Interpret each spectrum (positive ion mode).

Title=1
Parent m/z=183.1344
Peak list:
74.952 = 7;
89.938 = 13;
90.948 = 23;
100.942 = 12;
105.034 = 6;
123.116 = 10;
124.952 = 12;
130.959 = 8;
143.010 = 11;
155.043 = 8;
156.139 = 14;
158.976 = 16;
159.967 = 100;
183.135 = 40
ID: Best ion formula, uncertain: C9H20NaO2+. This ion alone may not settle the call. Some main peaks are unassigned, so the spectrum may be mixed. RT = 200 s

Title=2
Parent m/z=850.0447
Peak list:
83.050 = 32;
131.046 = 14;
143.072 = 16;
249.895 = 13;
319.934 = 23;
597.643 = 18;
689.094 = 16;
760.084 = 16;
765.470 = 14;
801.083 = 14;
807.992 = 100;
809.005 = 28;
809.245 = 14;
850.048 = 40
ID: Mass differences fit C3H6 to 807.992. Small ions: 83.050 C5H7O+. RT = 206 s

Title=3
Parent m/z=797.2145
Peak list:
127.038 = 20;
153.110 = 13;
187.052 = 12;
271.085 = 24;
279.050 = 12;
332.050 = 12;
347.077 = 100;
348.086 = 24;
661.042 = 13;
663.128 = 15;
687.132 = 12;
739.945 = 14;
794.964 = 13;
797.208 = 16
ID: C35H41O21+; most likely C35H40O21 as [M+H]+. No structure assigned. This scan alone may not settle the call. RT = 200 s.
Peak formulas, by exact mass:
- 797.208: C35H41O21+ precursor
- 687.132: C28H31O20+
- 663.128: C33H27O15+
- 279.050: C13H11O7+
- 127.038: C6H7O3+

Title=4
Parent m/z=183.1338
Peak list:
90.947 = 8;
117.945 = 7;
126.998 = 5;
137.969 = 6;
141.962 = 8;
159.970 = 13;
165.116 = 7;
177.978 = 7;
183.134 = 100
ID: Best ion formula, uncertain: C9H20NaO2+. This ion alone may not settle the call. RT = 199 s

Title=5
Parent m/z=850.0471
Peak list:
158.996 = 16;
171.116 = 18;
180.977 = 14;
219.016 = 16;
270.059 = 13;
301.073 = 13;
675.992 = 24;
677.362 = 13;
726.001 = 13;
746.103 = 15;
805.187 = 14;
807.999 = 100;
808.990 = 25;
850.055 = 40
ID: Mass differences fit C3H6 to 807.999. Small ions: 171.116 C13H15+. RT = 198 s

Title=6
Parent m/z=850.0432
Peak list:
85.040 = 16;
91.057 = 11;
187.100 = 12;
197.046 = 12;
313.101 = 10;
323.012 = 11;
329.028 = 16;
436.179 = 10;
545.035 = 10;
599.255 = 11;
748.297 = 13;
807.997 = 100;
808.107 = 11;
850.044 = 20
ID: Mass differences fit C3H6 to 807.997. Small ions: 85.040 C3H5N2O+. RT = 207 s

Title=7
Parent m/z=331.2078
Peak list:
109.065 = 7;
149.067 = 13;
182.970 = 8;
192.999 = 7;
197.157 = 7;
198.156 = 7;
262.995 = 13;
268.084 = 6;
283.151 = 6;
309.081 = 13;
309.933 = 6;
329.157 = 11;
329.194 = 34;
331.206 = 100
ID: The ion is C15H32NaO6+. This ion alone may not settle the call. RT = 185 s

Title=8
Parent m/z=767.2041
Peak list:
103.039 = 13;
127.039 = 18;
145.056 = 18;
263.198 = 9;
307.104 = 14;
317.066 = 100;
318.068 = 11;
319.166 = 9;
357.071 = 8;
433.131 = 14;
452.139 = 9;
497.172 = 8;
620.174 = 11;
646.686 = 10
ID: Best ion formula, uncertain: C34H39O20+. RT = 198 s.
Peak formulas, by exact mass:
- 433.131: C18H25O12+
- 319.166: C22H23O2+
- 317.066: C16H13O7+
- 307.104: C12H19O9+
- 263.198: C17H27O2+
- 127.039: C6H7O3+
- 103.039: C4H7O3+

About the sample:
Species: Citrus sinensis
MS platform: maXis 4G
Run details: extract: ethanol (100%); material: leaf
Study: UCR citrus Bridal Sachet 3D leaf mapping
